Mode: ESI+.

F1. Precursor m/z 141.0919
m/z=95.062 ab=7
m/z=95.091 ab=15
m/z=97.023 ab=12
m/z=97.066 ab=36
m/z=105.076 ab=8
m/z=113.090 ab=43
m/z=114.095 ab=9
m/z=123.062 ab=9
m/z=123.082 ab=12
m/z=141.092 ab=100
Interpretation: Composition C8H13O2+; not identified further. This scan alone may not settle the call. tR 1.7 min.

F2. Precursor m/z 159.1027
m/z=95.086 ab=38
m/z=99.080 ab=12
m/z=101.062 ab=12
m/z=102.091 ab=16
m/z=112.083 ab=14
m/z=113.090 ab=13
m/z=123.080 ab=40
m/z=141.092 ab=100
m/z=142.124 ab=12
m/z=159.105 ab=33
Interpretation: C8H15O3+; most likely C8H14O3 as [M+H]+. No structure assigned. This scan alone may not settle the call. tR 1.6 min.
Annotated peaks: m/z 95.086 C7H11+ loss of CH2O2 + H2O; m/z 99.080 C6H11O+ loss of C2H4O2; m/z 123.080 C8H11O+ loss of 2 H2O; m/z 141.092 C8H13O2+ loss of H2O

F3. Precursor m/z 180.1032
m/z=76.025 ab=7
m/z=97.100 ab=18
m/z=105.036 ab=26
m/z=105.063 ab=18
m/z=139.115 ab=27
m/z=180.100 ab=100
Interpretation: Tentative composition C10H14NO2+. This scan alone may not settle the call. tR 1.3 min.

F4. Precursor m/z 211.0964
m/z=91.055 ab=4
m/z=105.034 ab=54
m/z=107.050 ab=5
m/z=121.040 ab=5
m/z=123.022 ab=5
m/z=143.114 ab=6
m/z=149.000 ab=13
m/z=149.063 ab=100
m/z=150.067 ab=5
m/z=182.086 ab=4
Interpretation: Composition C11H15O4+; not identified further. This scan alone may not settle the call. Much of the strong signal is not assigned to this ion. tR 1.4 min.

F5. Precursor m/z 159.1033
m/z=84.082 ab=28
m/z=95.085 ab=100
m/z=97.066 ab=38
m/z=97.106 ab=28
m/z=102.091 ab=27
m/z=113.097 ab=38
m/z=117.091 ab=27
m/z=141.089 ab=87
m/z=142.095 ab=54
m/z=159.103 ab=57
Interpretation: Precursor loses CH2O2 to 113.097. Low-mass fragments fit 97.066 C6H9O+, 84.082 C5H10N+. No formula scored well. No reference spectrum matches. tR 1.7 min.

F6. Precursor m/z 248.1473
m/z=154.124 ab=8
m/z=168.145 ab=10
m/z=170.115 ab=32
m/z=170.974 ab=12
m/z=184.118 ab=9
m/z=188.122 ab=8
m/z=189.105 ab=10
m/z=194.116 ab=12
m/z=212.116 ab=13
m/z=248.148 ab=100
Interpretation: Tentative composition C11H22NO5+. This scan alone may not settle the call. tR 1.5 min.

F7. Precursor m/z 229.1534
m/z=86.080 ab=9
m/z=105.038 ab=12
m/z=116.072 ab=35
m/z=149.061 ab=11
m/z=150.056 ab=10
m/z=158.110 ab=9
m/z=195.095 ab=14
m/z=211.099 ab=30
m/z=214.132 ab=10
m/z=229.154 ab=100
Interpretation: Tentative composition C11H21N2O3+. This scan alone may not settle the call. tR 1.8 min.

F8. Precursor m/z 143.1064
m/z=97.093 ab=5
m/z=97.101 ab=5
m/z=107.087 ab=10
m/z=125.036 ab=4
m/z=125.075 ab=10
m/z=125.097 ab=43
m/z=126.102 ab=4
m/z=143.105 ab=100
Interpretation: C8H15O2+; most likely C8H14O2 as [M+H]+. No structure assigned. tR 1.4 min.
Annotated peaks: m/z 97.101 C7H13+ loss of CH2O2; m/z 107.087 C8H11+ loss of 2 H2O; m/z 125.097 C8H13O+ loss of H2O; m/z 143.105 C8H15O2+ (precursor)
Structure candidates for C8H14O2 [M+H]+, most likely first: gamma-Octanolactone, CCCCC1CCC(=O)O1: 11%; 2,2,4-trimethyloxan-3-one, CC1CCOC(C)(C)C1=O: 6%; 3a-methyl-2,3,5,6,7,7a-hexahydrofuro[3,2-b]pyran, CC12CCOC1CCCO2: 6%; 4-butyloxolan-2-one, CCCCC1COC(=O)C1: 5%; 6,7-dimethyloxepan-2-one, CC1CCCC(=O)OC1C: 4%; other: 68%

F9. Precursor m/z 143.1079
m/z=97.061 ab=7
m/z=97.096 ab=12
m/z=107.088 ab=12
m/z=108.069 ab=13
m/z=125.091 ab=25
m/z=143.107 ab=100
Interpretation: Composition C8H15O2+; not identified further. This scan alone may not settle the call. tR 1.5 min.

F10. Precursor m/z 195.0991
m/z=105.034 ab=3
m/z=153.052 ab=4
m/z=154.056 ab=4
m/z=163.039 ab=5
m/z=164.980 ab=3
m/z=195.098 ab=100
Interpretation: Tentative composition C9H16NaO3+. This scan alone may not settle the call. tR 1.3 min.

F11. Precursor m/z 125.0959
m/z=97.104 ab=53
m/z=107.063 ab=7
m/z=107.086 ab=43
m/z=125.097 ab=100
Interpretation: C8H13O+; most likely C8H12O as [M+H]+. No structure assigned. tR 1.4 min.

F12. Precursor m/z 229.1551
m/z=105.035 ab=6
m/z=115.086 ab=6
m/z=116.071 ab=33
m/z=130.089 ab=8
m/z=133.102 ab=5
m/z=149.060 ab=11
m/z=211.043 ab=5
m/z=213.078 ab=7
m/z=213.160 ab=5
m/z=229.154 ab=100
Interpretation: Tentative composition C11H21N2O3+. This scan alone may not settle the call. tR 1.7 min.

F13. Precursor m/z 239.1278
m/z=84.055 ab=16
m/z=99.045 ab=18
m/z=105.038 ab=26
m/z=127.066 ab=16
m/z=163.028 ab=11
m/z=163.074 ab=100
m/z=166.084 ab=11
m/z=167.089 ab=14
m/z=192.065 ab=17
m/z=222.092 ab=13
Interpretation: Composition C13H19O4+; not identified further. This scan alone may not settle the call. tR 1.3 min.

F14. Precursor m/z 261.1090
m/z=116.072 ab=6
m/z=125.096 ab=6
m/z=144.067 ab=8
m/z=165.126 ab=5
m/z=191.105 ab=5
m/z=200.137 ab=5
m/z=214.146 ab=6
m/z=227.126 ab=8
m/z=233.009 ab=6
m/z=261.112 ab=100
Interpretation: Tentative composition C15H17O4+. This scan alone may not settle the call. tR 1.5 min.

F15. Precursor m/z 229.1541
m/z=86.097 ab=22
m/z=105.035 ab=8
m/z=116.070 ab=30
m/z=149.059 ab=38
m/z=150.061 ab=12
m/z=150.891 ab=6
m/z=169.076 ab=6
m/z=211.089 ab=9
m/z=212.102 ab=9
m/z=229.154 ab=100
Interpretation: Tentative composition C11H21N2O3+. This scan alone may not settle the call. tR 1.6 min.

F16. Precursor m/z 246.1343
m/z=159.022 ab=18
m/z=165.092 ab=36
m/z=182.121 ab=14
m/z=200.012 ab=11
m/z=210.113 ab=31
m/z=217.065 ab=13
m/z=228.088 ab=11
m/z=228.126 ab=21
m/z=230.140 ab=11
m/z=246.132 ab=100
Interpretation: Tentative composition C11H20NO5+. This scan alone may not settle the call. tR 1.4 min.

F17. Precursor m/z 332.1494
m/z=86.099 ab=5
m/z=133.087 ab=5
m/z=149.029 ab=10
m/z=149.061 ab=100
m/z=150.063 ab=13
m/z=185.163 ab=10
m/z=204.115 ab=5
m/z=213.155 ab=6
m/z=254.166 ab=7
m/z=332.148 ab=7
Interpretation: Tentative composition C18H22NO5+. tR 1.6 min.
Annotated peaks: m/z 149.061 C9H9O2+; m/z 332.148 C18H22NO5+ (precursor)

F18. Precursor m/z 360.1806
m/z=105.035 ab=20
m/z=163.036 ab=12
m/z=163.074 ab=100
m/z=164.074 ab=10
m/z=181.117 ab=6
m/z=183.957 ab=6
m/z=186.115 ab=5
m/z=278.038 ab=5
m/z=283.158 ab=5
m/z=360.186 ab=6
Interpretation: Tentative composition C20H26NO5+. tR 1.7 min.
Annotated peaks: m/z 163.074 C10H11O2+

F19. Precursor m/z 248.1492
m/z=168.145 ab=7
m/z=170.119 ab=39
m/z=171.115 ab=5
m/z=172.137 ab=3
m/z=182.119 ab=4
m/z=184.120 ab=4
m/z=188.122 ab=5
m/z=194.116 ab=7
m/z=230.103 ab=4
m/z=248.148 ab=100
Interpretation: Tentative composition C11H22NO5+. This scan alone may not settle the call. tR 1.5 min.
Annotated peaks: m/z 170.119 C9H16NO2+ loss of C2H6O3; m/z 182.119 C10H16NO2+ loss of CH6O3; m/z 194.116 C11H16NO2+ loss of 3 H2O; m/z 248.148 C11H22NO5+ (precursor)

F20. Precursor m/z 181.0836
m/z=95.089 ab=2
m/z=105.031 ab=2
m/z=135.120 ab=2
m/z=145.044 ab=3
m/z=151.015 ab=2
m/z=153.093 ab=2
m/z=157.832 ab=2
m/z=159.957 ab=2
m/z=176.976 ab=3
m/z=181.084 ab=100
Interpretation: Tentative composition C10H13O3+. This scan alone may not settle the call. tR 1.6 min.

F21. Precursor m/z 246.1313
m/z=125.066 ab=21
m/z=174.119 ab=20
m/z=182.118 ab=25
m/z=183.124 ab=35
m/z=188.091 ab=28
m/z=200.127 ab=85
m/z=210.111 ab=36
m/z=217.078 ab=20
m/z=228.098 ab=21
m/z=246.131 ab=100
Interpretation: Tentative composition C11H20NO5+. This scan alone may not settle the call. tR 1.5 min.
Annotated peaks: m/z 182.118 C10H16NO2+ loss of CH2O2 + H2O; m/z 188.091 C8H14NO4+ loss of C3H6O; m/z 200.127 C10H18NO3+ loss of CH2O2; m/z 210.111 C11H16NO3+ loss of 2 H2O; m/z 246.131 C11H20NO5+ (precursor)

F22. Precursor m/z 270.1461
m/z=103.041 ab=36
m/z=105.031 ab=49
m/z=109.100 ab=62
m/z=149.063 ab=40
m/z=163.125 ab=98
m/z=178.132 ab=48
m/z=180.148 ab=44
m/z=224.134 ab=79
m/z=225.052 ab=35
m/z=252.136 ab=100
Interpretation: Precursor loses H2O to 252.136. No formula scored well. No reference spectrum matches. tR 1.6 min.

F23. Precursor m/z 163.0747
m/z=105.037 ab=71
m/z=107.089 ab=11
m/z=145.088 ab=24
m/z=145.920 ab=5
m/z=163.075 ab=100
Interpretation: Tentative composition C10H11O2+. This scan alone may not settle the call. tR 1.8 min.

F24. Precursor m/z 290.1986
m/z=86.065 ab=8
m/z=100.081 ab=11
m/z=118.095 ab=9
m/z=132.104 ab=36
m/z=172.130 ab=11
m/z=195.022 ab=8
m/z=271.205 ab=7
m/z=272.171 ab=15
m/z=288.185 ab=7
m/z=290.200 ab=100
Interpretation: No formula scored well. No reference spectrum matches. tR 1.7 min.

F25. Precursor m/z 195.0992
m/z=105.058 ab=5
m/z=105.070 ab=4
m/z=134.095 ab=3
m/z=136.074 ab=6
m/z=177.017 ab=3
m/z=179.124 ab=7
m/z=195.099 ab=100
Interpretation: Tentative composition C11H15O3+. This scan alone may not settle the call. tR 1.4 min.

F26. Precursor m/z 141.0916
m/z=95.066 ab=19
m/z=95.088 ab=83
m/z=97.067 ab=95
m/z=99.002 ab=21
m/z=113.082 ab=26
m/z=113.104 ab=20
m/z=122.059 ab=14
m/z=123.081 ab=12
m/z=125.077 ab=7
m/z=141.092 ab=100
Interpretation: Composition C8H13O2+; not identified further. This scan alone may not settle the call. tR 1.6 min.

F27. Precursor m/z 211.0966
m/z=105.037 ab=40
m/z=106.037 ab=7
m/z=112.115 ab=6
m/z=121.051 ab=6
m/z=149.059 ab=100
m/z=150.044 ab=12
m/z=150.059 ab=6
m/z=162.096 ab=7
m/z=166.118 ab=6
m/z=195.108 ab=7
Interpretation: [M+H]+ of C11H14O4, probably 2-(2-Hydroxyethoxy)ethyl benzoate, O=C(OCCOCCO)c1ccccc1. This scan alone may not settle the call. tR 1.5 min.
Annotated peaks: m/z 121.051 C4H9O4+ loss of C7H6; m/z 149.059 C9H9O2+ (*CCOC(=O)c1ccccc1)
Structure candidates for C11H14O4 [M+H]+, most likely first: 2-(2-Hydroxyethoxy)ethyl benzoate, O=C(OCCOCCO)c1ccccc1: 77%; other: 23%

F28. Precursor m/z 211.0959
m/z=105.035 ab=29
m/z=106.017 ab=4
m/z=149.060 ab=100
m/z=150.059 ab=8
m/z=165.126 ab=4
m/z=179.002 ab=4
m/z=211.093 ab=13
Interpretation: [M+H]+ of C11H14O4, probably 2-(2-Hydroxyethoxy)ethyl benzoate, O=C(OCCOCCO)c1ccccc1. tR 1.5 min.
Annotated peaks: m/z 105.035 C7H5O+ benzoyl; m/z 149.060 C9H9O2+ (*CCOC(=O)c1ccccc1)
Structure candidates for C11H14O4 [M+H]+, most likely first: 2-(2-Hydroxyethoxy)ethyl benzoate, O=C(OCCOCCO)c1ccccc1: 75%; other: 25%

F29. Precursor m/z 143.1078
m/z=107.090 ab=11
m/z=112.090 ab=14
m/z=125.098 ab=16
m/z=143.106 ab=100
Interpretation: C8H15O2+; most likely C8H14O2 as [M+H]+. No structure assigned. This scan alone may not settle the call. tR 1.3 min.
Annotated peaks: m/z 125.098 C8H13O+ loss of H2O; m/z 143.106 C8H15O2+ (precursor)
Structure candidates for C8H14O2 [M+H]+, most likely first: CCCC1CCCC(=O)O1: 19%; 4-(2-methylpropyl)oxolan-2-one, CC(C)CC1COC(=O)C1: 3%; 4-butyloxolan-2-one, CCCCC1COC(=O)C1: 3%; other: 75%

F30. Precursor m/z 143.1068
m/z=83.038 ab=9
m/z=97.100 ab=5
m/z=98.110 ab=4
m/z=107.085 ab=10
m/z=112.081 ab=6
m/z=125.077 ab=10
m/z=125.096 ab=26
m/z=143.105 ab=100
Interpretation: C8H15O2+; most likely C8H14O2 as [M+H]+. No structure assigned. tR 1.3 min.
Annotated peaks: m/z 97.100 C7H13+ loss of CH2O2; m/z 107.085 C8H11+ loss of 2 H2O; m/z 125.096 C8H13O+ loss of H2O; m/z 143.105 C8H15O2+ (precursor)
Structure candidates for C8H14O2 [M+H]+, most likely first: gamma-Octanolactone, CCCCC1CCC(=O)O1: 11%; 2,2,4-trimethyloxan-3-one, CC1CCOC(C)(C)C1=O: 6%; 3a-methyl-2,3,5,6,7,7a-hexahydrofuro[3,2-b]pyran, CC12CCOC1CCCO2: 6%; 4-butyloxolan-2-one, CCCCC1COC(=O)C1: 5%; 6,7-dimethyloxepan-2-one, CC1CCCC(=O)OC1C: 4%; other: 68%

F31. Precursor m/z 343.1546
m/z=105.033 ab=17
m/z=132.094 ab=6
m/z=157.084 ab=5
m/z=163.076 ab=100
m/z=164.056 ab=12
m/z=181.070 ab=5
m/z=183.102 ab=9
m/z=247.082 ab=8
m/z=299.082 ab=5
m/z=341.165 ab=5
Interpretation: [M+H]+ of C20H22O5; best candidate, uncertain: Di(propylene glycol) dibenzoate, CC(COCC(C)OC(=O)c1ccccc1)OC(=O)c1ccccc1. tR 1.3 min.
Annotated peaks: m/z 105.033 C7H5O+; m/z 157.084 C8H13O3+; m/z 163.076 C10H11O2+; m/z 183.102 C10H15O3+
Structure candidates for C20H22O5 [M+H]+, most likely first: Di(propylene glycol) dibenzoate, CC(COCC(C)OC(=O)c1ccccc1)OC(=O)c1ccccc1: 63%; 3-(3-benzoyloxypropoxy)propyl benzoate, O=C(OCCCOCCCOC(=O)c1ccccc1)c1ccccc1: 5%; 2-(2-benzoyloxypropoxy)propyl benzoate, CC(COC(=O)c1ccccc1)OCC(C)OC(=O)c1ccccc1: 4%; other: 28%

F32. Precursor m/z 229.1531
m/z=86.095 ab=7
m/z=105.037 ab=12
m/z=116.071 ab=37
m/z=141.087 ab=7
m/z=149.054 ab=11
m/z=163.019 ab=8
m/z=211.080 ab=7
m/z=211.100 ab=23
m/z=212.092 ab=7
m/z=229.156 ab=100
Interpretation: Low-mass fragments fit 116.071 C5H10NO2+, 86.095 C5H12N+. No formula scored well. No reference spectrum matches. tR 1.4 min.

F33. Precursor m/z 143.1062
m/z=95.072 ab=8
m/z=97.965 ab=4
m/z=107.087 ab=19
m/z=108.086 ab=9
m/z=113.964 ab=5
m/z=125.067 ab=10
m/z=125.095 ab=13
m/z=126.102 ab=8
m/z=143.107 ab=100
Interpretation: Composition C8H15O2+; not identified further. This scan alone may not settle the call. tR 1.5 min.

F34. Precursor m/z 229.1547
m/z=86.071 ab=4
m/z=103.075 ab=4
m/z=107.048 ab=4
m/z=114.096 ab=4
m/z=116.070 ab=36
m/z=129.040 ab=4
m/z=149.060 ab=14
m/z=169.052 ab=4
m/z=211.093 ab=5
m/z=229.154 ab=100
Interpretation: C11H21N2O3+; most likely C11H20N2O3 as [M+H]+. No structure assigned. This scan alone may not settle the call. tR 1.6 min.
Annotated peaks: m/z 103.075 C5H11O2+; m/z 107.048 C7H7O+; m/z 116.070 C5H10NO2+; m/z 229.154 C11H21N2O3+ (precursor)

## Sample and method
Organism or sample type: Homo sapiens
MS platform: maXis
Preparation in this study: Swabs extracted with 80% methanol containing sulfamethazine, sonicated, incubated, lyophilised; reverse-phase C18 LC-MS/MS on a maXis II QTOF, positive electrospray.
This injection: treatment: decomposition of donor body outdoors; clinical group: deceased; extract: 80% methanol; material: skin swab; method: reverse phase C18, positive ESI, maXis II
Study: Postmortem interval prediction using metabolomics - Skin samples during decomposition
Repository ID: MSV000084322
